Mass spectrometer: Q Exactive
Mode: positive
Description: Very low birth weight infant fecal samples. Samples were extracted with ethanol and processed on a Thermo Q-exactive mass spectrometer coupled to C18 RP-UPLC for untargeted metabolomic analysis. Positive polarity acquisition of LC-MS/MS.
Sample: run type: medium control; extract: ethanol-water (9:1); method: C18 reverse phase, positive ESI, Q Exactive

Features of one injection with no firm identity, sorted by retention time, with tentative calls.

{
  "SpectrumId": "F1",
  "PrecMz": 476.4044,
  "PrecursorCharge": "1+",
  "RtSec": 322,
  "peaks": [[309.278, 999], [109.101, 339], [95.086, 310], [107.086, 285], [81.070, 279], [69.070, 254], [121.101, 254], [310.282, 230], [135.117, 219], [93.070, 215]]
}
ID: Fragments with one fitting formula: 135.117 C10H15+, 121.101 C9H13+, 109.101 C8H13+, 107.086 C8H11+, 95.086 C7H11+, 93.070 C7H9+, 81.070 C6H9+, 69.070 C5H9+. Formula: undetermined. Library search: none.

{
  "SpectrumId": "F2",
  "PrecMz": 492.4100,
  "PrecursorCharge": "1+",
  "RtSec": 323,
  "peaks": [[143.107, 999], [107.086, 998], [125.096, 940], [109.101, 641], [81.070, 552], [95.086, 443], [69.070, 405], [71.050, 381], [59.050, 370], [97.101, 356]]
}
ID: Fragments with one fitting formula: 143.107 C8H15O2+, 125.096 C8H13O+, 109.101 C8H13+, 107.086 C8H11+, 97.101 C7H13+, 95.086 C7H11+, 81.070 C6H9+, 71.050 C4H7O+, 69.070 C5H9+, 59.050 C3H7O+. Formula: undetermined. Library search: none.

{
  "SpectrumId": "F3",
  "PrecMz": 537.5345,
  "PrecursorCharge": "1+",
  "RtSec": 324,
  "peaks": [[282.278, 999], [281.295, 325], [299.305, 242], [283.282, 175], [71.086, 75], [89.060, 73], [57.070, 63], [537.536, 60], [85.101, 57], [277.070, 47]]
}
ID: Tentatively N-[2-(hexadecanoylamino)ethyl]hexadecanamide, CCCCCCCCCCCCCCCC(=O)NCCNC(=O)CCCCCCCCCCCCCCC or a related isomer (C34H68N2O2, [M+H]+). Class: Fatty Acyls. Estimated probability 0.66.
Peak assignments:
  537.536 C34H69N2O2+ (precursor)
  299.305 C18H39N2O+
  282.278 C18H36NO+
  281.295 C18H37N2+
  85.101 C6H13+
  71.086 C5H11+
  57.070 C4H9+
Candidates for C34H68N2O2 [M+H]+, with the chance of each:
  N-[2-(hexadecanoylamino)ethyl]hexadecanamide, CCCCCCCCCCCCCCCC(=O)NCCNC(=O)CCCCCCCCCCCCCCC (0.66)
  other (0.34)

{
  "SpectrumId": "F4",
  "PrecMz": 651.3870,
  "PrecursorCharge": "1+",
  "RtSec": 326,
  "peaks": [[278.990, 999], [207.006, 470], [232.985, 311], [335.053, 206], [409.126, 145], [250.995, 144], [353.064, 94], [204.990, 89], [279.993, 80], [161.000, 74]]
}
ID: Candidate ion formulas, none certain: C32H60O11P+ (100% of fragment height). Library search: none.

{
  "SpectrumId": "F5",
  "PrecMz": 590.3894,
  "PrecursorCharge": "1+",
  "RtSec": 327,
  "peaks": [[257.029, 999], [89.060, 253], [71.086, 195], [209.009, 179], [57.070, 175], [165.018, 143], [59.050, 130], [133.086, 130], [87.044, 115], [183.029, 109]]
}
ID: Fragments with one fitting formula: 89.060 C4H9O2+, 87.044 C4H7O2+, 71.086 C5H11+, 59.050 C3H7O+, 57.070 C4H9+. Formula: undetermined. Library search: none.

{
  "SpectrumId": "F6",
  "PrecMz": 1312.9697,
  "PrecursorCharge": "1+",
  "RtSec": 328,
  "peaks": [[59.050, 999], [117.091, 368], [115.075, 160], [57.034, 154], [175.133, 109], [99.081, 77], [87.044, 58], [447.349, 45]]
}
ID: Tentative composition C66H138NO23+. Estimated probability 0.54.
Peak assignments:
  447.349 C28H47O4+
  175.133 C9H19O3+
  117.091 C6H13O2+
  115.075 C6H11O2+
  99.081 C6H11O+
  87.044 C4H7O2+
  59.050 C3H7O+
  57.034 C3H5O+
Candidates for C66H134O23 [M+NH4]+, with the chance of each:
  CC(O)COC(C)COC(C)COC(C)COC(C)COC(C)COC(C)COC(C)COC(C)COC(C)COC(C)COC(C)COC(C)COC(C)COC(C)COC(C)COC(C)COC(C)COC(C)COC(C)COC(C)COC(C)CO (0.18)
  other (0.82)

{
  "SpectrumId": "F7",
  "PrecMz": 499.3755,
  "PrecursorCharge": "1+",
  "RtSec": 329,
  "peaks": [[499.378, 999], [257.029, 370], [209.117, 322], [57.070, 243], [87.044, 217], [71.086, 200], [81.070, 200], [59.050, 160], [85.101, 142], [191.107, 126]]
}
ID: Fragments with one fitting formula: 87.044 C4H7O2+, 85.101 C6H13+, 81.070 C6H9+, 71.086 C5H11+, 59.050 C3H7O+, 57.070 C4H9+. Formula: undetermined. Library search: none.

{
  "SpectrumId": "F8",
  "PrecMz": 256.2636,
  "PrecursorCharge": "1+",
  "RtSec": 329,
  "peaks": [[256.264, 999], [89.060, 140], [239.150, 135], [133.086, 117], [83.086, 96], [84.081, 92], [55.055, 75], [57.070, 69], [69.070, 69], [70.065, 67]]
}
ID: Likely formula C16H33NO ([M+H]+, ion C16H34NO+). Estimated probability 0.71.
Peak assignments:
  256.264 C16H34NO+ (precursor)
  84.081 C5H10N+ (C11H24O lost)
  83.086 C6H11+ (C10H23NO lost)
  70.065 C4H8N+ (C12H26O lost)
  69.070 C5H9+ (C11H25NO lost)
  57.070 C4H9+ (C12H25NO lost)
  55.055 C4H7+
